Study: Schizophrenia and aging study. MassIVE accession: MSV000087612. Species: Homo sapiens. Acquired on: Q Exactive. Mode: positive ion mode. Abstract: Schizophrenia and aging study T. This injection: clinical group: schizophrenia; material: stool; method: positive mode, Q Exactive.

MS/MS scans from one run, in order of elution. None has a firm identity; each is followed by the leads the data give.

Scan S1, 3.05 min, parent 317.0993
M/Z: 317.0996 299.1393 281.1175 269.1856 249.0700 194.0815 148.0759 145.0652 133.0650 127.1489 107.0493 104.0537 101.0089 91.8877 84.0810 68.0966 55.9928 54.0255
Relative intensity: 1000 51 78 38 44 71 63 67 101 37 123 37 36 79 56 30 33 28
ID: By mass alone: 107.0493 C7H7O+, 84.0810 C5H10N+. Often a marker: 84.0810 (lysine or pipecolate immonium); isomers are possible.

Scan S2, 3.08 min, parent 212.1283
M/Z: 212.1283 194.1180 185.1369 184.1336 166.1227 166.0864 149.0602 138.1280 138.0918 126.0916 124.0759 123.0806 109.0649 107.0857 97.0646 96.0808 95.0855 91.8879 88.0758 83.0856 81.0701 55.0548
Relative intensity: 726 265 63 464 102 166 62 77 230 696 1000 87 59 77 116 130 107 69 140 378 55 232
label: [C11H18NO3+ (precursor)] [C11H16NO2+] - [C10H18NO2+] [C10H16NO+] [C9H12NO2+] [C9H9O2+] [C9H16N+] [C8H12NO+] [C7H12NO+] [C7H10NO+] [C8H11O+] [C7H9O+] [C8H11+] [C6H9O+] [C6H10N+] [C7H11+] - [C4H10NO+] [C6H11+] [C6H9+] [C4H7+]
ID: The ion is C11H18NO3+. This scan alone may not settle the call. Estimated probability 0.93.

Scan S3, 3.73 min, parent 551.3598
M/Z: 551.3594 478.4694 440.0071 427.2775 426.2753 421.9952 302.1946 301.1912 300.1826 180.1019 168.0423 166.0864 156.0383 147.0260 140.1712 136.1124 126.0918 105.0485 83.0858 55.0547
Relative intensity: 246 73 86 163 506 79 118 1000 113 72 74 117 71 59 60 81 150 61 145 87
label: [C32H47N4O4+ (precursor)] - - - [C25H36N3O3+] - - [C18H25N2O2+] [C18H24N2O2+•] [C10H14NO2+] - [C9H12NO2+] - - - [C9H14N+] [C7H12NO+] - [C6H11+] [C4H7+]
ID: Best ion formula, uncertain: C32H47N4O4+. Estimated probability 0.50.

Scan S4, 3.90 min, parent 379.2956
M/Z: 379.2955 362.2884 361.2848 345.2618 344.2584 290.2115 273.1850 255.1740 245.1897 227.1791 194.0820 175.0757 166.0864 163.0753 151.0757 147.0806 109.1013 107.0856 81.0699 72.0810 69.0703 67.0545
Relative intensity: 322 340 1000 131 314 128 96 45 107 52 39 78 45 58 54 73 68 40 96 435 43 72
label: [C22H39N2O3+ (precursor)] - [C22H37N2O2+] - [C22H34NO2+] [C18H28NO2+] - - [C17H25O+] - - [C11H11O2+] [C9H12NO2+] [C10H11O2+] [C9H11O2+] [C10H11O+] [C8H13+] - [C6H9+] [C4H10N+] [C5H9+] [C5H7+]
ID: Ion C22H39N2O3+, likely [M+H]+ of C22H38N2O3; structure open. Estimated probability 0.88.

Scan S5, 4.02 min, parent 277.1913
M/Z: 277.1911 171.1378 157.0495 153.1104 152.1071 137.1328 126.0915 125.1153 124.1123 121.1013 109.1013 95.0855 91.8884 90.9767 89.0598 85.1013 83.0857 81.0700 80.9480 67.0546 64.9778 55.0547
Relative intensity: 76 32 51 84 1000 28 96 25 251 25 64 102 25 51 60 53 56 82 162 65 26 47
label: [C16H25N2O2+ (precursor)] - - - [C9H14NO+] - [C7H12NO+] - [C8H14N+] - [C8H13+] [C7H11+] - - - [C6H13+] [C6H11+] [C6H9+] - [C5H7+] - [C4H7+]
ID: Best ion formula, uncertain: C16H25N2O2+. Estimated probability 0.51.

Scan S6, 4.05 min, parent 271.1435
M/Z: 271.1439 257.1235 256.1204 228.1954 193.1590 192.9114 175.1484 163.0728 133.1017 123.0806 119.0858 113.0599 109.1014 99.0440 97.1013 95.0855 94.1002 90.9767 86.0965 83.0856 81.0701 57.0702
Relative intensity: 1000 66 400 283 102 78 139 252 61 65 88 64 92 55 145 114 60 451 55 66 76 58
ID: By mass alone: 133.1017 C10H13+, 123.0806 C8H11O+, 119.0858 C9H11+, 113.0599 C6H9O2+, 109.1014 C8H13+, 99.0440 C5H7O2+, 97.1013 C7H13+, 95.0855 C7H11+, 86.0965 C5H12N+, 83.0856 C6H11+, 81.0701 C6H9+, 57.0702 C4H9+.

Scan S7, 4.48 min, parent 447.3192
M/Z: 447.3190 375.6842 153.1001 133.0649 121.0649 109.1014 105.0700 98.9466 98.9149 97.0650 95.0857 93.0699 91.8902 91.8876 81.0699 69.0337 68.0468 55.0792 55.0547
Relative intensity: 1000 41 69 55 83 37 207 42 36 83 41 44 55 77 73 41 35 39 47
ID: By mass alone: 121.0649 C8H9O+, 109.1014 C8H13+, 105.0700 C8H9+, 97.0650 C6H9O+, 95.0857 C7H11+, 93.0699 C7H9+, 81.0699 C6H9+, 69.0337 C4H5O+, 55.0547 C4H7+.

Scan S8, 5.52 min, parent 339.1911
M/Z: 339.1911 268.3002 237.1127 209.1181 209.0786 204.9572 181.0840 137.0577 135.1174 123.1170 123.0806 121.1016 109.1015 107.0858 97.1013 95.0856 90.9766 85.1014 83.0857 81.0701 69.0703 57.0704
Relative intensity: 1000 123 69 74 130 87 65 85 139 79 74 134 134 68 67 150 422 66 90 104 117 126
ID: By mass alone: 135.1174 C10H15+, 123.1170 C9H15+, 123.0806 C8H11O+, 121.1016 C9H13+, 109.1015 C8H13+, 107.0858 C8H11+, 97.1013 C7H13+, 95.0856 C7H11+, 85.1014 C6H13+, 83.0857 C6H11+, 81.0701 C6H9+, 69.0703 C5H9+, 57.0704 C4H9+.

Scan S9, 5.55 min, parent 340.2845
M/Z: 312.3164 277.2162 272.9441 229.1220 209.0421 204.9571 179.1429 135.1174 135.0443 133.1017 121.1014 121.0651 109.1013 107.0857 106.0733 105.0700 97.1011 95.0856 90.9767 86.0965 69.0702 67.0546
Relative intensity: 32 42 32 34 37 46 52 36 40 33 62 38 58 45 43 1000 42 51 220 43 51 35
label: - [C18H29O2+] - - - - [C12H19O+] - - - [C9H13+] - [C8H13+] [C8H11+] - [C8H9+] [C7H13+] [C7H11+] - - [C5H9+] -
ID: Best ion formula, uncertain: C20H38NO3+. Estimated probability 0.89.
Chance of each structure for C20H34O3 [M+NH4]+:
CCCCCc1oc(CCCCCCCCC(=O)O)c(C)c1C 0.08
9-(5-hexyl-3-methylfuran-2-yl)nonanoic acid, CCCCCCc1cc(C)c(CCCCCCCCC(=O)O)o1 0.06
other 0.86

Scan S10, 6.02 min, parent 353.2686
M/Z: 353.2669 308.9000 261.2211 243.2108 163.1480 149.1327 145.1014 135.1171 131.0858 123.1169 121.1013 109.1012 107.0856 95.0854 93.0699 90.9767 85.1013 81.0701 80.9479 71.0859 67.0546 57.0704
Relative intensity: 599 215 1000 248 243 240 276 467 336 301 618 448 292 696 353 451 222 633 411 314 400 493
label: [C21H37O4+ (precursor)] - [C18H29O+] [C18H27+] [C12H19+] [C11H17+] [C11H13+] [C10H15+] [C10H11+] [C9H15+] [C9H13+] [C8H13+] [C8H11+] [C7H11+] [C7H9+] - [C6H13+] [C6H9+] - [C5H11+] [C5H7+] [C4H9+]
ID: Probably MG 18:3, C21H36O4, as [M+H]+. Estimated probability 0.90.

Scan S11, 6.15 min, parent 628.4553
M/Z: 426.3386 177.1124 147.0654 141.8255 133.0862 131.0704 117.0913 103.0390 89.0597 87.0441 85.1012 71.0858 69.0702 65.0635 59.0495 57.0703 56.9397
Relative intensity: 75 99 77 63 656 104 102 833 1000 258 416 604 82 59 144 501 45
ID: By mass alone: 147.0654 C6H11O4+, 133.0862 C6H13O3+, 131.0704 C6H11O3+, 117.0913 C6H13O2+, 103.0390 C4H7O3+, 89.0597 C4H9O2+, 87.0441 C4H7O2+, 85.1012 C6H13+, 71.0858 C5H11+, 69.0702 C5H9+, 59.0495 C3H7O+, 57.0703 C4H9+. Often a marker: 133.0862 (polyethylene glycol unit), 89.0597 (polyethylene glycol unit); isomers are possible. Ranked ion formulas (unconfirmed): C31H67NO9P+ (88% of fragment height).

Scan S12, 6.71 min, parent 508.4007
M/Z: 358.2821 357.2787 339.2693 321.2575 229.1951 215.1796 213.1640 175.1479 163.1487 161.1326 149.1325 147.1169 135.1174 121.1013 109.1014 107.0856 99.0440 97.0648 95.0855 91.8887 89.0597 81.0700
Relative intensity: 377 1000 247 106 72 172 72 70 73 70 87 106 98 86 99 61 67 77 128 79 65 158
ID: Ion C30H54NO5+, likely [M+NH4]+ of C30H50O5; structure open. Some main peaks are unassigned, so the spectrum may be mixed.
